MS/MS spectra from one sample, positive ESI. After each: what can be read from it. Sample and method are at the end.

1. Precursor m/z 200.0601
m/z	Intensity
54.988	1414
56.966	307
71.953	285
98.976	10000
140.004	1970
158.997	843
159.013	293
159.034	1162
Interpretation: Reads as calcium adduct ion (CaC7H14NO3+). Eluted at 3.1 min.

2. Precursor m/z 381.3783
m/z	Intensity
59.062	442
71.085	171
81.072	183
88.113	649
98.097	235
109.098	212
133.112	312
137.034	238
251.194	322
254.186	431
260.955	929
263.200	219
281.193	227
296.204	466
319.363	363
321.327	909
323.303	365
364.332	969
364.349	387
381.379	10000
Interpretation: By mass alone: 98.097 C6H12N+, 71.085 C5H11+. No confident formula. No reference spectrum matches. Eluted at 3.4 min.

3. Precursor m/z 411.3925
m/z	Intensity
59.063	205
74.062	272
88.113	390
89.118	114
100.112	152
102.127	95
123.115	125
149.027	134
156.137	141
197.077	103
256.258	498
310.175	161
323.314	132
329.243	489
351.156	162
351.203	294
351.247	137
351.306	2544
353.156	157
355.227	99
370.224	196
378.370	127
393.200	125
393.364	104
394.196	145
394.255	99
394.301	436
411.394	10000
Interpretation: By mass alone: 100.112 C6H14N+, 88.113 C5H14N+. No confident formula. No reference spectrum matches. Eluted at 3.3 min.

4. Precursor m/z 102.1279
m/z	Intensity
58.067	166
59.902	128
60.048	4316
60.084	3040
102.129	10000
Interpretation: Tentative composition C6H16N+. Eluted at 3.4 min.

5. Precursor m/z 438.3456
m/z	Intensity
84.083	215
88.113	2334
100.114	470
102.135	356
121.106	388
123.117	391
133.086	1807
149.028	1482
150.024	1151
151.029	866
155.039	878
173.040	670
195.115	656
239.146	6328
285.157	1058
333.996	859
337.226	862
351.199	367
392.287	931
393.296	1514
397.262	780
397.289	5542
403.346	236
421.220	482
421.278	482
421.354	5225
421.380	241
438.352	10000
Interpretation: By mass alone: 123.117 C9H15+, 88.113 C5H14N+. No confident formula. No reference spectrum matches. Eluted at 3.4 min.

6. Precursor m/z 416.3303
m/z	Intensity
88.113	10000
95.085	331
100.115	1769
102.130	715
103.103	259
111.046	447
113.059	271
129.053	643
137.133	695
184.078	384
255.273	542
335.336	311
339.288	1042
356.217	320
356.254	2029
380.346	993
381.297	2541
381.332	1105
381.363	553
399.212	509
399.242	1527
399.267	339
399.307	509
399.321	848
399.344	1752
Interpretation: Losses from the precursor: H2O + NH3 to 381.297. By mass alone: 137.133 C10H17+. No confident formula. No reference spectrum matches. Eluted at 3.4 min.

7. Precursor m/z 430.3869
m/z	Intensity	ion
88.116	925
102.130	930
109.102	148
184.082	150
281.202	247
311.296	7158	C20H39O2+
389.260	290
401.287	221
413.336	673
430.386	10000	C25H52NO4+ (precursor)
Interpretation: Tentative composition C25H52NO4+. This scan alone may not settle the call. Eluted at 2.9 min.

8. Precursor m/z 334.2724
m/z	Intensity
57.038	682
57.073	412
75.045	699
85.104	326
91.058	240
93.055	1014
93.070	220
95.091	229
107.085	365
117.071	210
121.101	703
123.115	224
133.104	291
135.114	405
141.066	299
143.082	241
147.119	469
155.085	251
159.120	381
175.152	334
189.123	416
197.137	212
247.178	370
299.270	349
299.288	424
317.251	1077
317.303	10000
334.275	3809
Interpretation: By mass alone: 121.101 C9H13+, 93.055 C3H9O3+. No confident formula. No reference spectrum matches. Eluted at 3.3 min.

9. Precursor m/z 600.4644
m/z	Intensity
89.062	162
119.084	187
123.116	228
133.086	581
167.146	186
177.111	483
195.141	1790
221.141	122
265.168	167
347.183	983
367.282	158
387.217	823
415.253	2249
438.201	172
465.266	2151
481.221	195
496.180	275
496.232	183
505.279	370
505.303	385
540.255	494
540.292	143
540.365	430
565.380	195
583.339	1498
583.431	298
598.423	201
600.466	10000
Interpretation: The ion is C30H66NO10+. This scan alone may not settle the call. Eluted at 3.1 min.

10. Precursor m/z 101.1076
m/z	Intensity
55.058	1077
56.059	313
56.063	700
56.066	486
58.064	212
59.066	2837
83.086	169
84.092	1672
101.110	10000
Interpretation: By mass alone: 58.064 C3H8N+. No confident formula. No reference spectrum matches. Eluted at 3.1 min.

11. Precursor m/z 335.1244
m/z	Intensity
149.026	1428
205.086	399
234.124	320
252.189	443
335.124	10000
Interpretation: Tentative composition C19H20NaO4+. This scan alone may not settle the call. Eluted at 3.0 min.

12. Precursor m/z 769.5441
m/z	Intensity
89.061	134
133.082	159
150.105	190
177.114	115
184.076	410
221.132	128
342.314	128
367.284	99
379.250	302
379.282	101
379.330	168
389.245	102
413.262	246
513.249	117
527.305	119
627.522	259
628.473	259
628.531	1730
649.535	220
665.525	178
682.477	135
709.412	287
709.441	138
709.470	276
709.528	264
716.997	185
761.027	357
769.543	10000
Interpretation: Losses from the precursor: C2H4O2 to 709.528, C2H8NO4P to 628.531. No confident formula. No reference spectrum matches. Eluted at 3.3 min.

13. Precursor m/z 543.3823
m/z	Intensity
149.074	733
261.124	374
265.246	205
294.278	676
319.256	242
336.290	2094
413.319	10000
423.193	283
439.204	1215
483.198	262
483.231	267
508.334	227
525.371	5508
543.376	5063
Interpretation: Ranked ion formulas (unconfirmed): C29H55N2O5S+ (score 0.11, explains 70%). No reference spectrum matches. Eluted at 3.2 min.

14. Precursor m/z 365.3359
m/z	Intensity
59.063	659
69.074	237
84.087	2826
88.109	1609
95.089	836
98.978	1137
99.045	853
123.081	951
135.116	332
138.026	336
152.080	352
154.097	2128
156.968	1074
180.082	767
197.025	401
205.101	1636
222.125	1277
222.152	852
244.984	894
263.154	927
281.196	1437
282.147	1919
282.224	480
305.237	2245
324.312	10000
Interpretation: By mass alone: 154.097 C7H12N3O+, 123.081 C8H11O+. No confident formula. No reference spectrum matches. Eluted at 3.3 min.

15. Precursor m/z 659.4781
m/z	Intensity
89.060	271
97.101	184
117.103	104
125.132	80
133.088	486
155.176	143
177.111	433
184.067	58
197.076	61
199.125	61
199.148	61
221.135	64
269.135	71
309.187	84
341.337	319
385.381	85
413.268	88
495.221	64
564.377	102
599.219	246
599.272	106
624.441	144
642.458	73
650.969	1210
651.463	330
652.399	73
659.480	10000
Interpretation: Losses from the precursor: H2O + NH3 to 624.441. By mass alone: 125.132 C9H17+, 97.101 C7H13+, 89.060 C4H9O2+. Possible markers: 89.060 (polyethylene glycol unit). No confident formula. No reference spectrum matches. Eluted at 3.4 min.

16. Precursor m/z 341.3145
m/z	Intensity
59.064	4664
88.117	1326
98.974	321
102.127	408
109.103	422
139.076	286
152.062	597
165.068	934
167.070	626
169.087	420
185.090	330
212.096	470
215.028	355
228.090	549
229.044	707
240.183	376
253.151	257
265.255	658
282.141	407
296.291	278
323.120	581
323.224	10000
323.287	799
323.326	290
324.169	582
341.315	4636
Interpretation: Tentative composition C20H41N2O2+. Another ion of the same compound would help confirm this. Eluted at 3.0 min.

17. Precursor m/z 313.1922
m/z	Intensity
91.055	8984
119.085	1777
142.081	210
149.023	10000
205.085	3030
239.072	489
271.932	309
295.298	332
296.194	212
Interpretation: By mass alone: 119.085 C9H11+, 91.055 C7H7+. Possible markers: 91.055 (benzyl or tropylium). No confident formula. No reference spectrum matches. Eluted at 3.2 min.

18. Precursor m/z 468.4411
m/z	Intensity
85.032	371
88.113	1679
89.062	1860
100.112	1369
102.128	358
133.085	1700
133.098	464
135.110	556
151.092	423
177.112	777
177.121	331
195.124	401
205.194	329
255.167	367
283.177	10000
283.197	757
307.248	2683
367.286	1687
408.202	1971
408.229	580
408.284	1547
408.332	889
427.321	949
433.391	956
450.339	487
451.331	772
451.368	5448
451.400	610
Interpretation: By mass alone: 100.112 C6H14N+, 88.113 C5H14N+. No confident formula. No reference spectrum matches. Eluted at 3.0 min.

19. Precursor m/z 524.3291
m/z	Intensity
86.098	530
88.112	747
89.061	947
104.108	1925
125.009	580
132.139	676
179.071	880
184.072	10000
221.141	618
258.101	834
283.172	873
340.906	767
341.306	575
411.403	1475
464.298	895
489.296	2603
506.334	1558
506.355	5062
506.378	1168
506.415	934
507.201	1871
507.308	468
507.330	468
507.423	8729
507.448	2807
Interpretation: Losses from the precursor: H2O + NH3 to 489.296. By mass alone: 88.112 C5H14N+. No confident formula. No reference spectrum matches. Eluted at 3.4 min.

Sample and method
Organism: Mus musculus
Enos background: +/+
Health: diabetic
Material: kidney
Genotype: db/db
Project: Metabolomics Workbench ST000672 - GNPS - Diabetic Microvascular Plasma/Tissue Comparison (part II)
